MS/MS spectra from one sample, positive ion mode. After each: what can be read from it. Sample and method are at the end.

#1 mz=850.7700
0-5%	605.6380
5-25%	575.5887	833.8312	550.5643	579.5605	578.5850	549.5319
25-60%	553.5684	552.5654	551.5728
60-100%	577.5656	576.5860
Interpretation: Tentative composition C53H102NO6+. What was isolated is the M+2 isotope of that ion. Observed at 27.9 min.

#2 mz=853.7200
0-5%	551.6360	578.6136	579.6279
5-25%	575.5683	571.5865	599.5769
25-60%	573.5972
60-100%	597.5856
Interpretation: Composition C53H98NaO6+; not identified further. A better scan would help confirm this. Observed at 27.9 min.

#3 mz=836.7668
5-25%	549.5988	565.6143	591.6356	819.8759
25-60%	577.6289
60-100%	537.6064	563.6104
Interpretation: Composition C52H102NO6+; not identified further. A better scan would help confirm this. Observed at 27.9 min.

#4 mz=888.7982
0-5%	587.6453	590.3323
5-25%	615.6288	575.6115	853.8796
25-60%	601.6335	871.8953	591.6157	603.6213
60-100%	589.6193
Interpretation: Tentative composition C56H106NO6+. Observed at 28.0 min.

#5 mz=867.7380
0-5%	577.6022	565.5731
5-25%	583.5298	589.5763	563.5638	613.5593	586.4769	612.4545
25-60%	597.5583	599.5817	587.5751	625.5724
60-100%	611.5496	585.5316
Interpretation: Composition C54H100NaO6+; not identified further. A better scan would help confirm this. Observed at 28.1 min.

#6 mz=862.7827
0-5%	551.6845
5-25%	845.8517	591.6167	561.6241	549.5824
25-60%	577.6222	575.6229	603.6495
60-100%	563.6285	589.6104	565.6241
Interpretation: Tentative composition C54H104NO6+. A better scan would help confirm this. Observed at 28.1 min.

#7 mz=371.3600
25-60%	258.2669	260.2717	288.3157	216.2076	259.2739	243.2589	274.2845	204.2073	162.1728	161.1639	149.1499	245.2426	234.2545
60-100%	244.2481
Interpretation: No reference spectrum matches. No formula scored well. Small ions: 161.1639 C8H21N2O+. Observed at 28.1 min.

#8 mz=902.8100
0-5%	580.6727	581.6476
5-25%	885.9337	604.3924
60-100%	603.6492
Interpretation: Tentative composition C57H108NO6+. A better scan would help confirm this. Observed at 28.2 min.

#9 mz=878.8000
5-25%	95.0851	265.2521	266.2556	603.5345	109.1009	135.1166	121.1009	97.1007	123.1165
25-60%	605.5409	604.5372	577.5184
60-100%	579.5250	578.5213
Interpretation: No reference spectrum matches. No formula scored well. Small ions: 135.1166 C10H15+, 123.1165 C9H15+, 121.1009 C9H13+, 109.1009 C8H13+, 97.1007 C7H13+, 95.0851 C7H11+. Observed at 28.2 min.

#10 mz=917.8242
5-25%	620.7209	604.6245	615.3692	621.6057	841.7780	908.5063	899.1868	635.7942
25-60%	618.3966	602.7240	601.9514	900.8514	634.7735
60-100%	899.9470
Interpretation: Tentative composition C57H109N2O6+. A better scan would help confirm this. Observed at 28.2 min.

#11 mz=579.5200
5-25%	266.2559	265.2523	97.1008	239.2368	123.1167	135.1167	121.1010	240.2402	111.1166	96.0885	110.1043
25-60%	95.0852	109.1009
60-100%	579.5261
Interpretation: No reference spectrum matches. No formula scored well. Small ions: 135.1167 C10H15+, 123.1167 C9H15+, 121.1010 C9H13+, 111.1166 C8H15+, 109.1009 C8H13+, 97.1008 C7H13+, 95.0852 C7H11+. Observed at 28.3 min.

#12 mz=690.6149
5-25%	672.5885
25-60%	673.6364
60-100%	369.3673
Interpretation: Tentative composition C47H80NO2+. A better scan would help confirm this. Some main peaks are unassigned, so the spectrum may be mixed. Observed at 28.3 min.

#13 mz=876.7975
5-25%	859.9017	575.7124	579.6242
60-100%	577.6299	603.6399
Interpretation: Composition C55H106NO6+; not identified further. A better scan would help confirm this. Observed at 28.3 min.

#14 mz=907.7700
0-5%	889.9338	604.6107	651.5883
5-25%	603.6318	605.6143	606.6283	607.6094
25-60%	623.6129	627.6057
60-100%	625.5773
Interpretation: C57H104NaO6+; most likely C57H104O6 as [M+Na]+. No structure assigned. A better scan would help confirm this. Observed at 28.3 min.
Peaks: 625.5773 C39H77O5+ | 623.6129 C44H79O+

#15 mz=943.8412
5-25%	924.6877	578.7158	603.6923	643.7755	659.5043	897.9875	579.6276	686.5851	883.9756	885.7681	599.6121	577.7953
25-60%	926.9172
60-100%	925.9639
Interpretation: Tentative composition C59H111N2O6+. Another ion of the same compound would help confirm this. Observed at 28.3 min.

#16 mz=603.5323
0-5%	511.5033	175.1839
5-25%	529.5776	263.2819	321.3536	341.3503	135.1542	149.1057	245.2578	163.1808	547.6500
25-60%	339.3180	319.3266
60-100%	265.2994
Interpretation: Composition C39H71O4+; not identified further. A better scan would help confirm this. Observed at 28.4 min.

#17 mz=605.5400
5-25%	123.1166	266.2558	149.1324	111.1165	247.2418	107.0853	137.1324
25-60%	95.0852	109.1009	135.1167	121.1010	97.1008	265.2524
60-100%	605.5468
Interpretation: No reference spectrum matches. Tentative formulas, best first: C41H69N2O+, score 0.10. Small ions: 149.1324 C11H17+, 137.1324 C10H17+, 135.1167 C10H15+, 123.1166 C9H15+, 121.1010 C9H13+, 111.1165 C8H15+, 109.1009 C8H13+, 107.0853 C8H11+, 97.1008 C7H13+, 95.0852 C7H11+. Observed at 28.4 min.

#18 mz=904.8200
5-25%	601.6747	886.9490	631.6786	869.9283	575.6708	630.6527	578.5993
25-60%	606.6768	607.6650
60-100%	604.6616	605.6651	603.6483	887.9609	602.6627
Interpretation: Tentative composition C57H108NO6+. What was isolated is the M+2 isotope of that ion. Observed at 28.4 min.

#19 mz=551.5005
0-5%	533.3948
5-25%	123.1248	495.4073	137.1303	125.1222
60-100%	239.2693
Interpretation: Composition C35H67O4+; not identified further. A better scan would help confirm this. Observed at 28.4 min.

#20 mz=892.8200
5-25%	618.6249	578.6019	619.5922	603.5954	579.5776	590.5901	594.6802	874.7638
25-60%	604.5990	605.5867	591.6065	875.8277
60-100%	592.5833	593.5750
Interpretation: Tentative composition C56H108NO6+. What was isolated is the M+2 isotope of that ion. Observed at 28.5 min.

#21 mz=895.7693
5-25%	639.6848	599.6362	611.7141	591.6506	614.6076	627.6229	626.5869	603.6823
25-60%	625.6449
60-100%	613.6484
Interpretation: Composition C56H104NaO6+; not identified further. A better scan would help confirm this. Observed at 28.5 min.

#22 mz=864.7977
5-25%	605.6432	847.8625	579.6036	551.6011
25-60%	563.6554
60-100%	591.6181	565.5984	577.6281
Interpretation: Composition C54H106NO6+; not identified further. A better scan would help confirm this. Observed at 28.6 min.

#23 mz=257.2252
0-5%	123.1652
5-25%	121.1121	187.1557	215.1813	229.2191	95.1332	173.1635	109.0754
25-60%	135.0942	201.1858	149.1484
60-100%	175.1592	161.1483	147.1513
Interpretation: Composition C19H29+; not identified further. A better scan would help confirm this. Some main peaks are unassigned, so the spectrum may be mixed. Observed at 28.6 min.

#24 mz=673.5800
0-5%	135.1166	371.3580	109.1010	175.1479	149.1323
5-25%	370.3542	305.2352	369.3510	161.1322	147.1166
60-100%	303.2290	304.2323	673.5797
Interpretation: Tentative composition C45H76NaO2+. What was isolated is the M+2 isotope of that ion. Observed at 28.6 min.

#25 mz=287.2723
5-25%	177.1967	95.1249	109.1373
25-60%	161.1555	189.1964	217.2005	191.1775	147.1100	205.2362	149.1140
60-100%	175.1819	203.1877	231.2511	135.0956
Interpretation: Composition C21H35+; not identified further. A better scan would help confirm this. Some main peaks are unassigned, so the spectrum may be mixed. Observed at 28.7 min.

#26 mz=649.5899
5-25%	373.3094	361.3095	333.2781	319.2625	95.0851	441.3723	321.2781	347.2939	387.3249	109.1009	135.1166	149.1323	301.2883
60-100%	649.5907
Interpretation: Tentative composition C45H77O2+. Observed at 28.7 min.
Peaks: 649.5907 precursor | 441.3723 C30H49O2+ | 387.3249 C26H43O2+ | 373.3094 C25H41O2+ | 361.3095 C24H41O2+ | 347.2939 C23H39O2+ | 333.2781 C22H37O2+ | 321.2781 C21H37O2+ | 319.2625 C21H35O2+ | 301.2883 C22H37+ | 149.1323 C11H17+ | 135.1166 C10H15+ | 109.1009 C8H13+ | 95.0851 C7H11+

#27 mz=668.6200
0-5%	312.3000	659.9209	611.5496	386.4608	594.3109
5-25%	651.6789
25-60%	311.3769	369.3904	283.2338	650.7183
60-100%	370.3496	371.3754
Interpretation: Tentative composition C41H82NO5+. A better scan would help confirm this. Observed at 28.7 min.

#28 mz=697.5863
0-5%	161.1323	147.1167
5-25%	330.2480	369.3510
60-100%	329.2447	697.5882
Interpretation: C47H78NaO2+; most likely C47H78O2 as [M+Na]+. No structure assigned. Observed at 28.7 min.
Peaks: 697.5882 precursor | 369.3510 C27H45+ | 329.2447 C20H34NaO2+

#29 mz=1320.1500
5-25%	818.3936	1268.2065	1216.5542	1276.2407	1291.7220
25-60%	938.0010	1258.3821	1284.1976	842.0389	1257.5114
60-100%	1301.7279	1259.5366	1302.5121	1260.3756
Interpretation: Composition C90H152NaO4+; not identified further. Another ion of the same compound would help confirm this. Observed at 28.7 min.

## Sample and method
Organism: Homo sapiens
MS platform: LTQ Velos ETD
Preparation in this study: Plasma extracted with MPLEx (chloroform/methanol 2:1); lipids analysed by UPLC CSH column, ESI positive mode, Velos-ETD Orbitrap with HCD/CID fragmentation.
Material: blood plasma
Method: LC-MS/MS lipidomics, positive mode
Title: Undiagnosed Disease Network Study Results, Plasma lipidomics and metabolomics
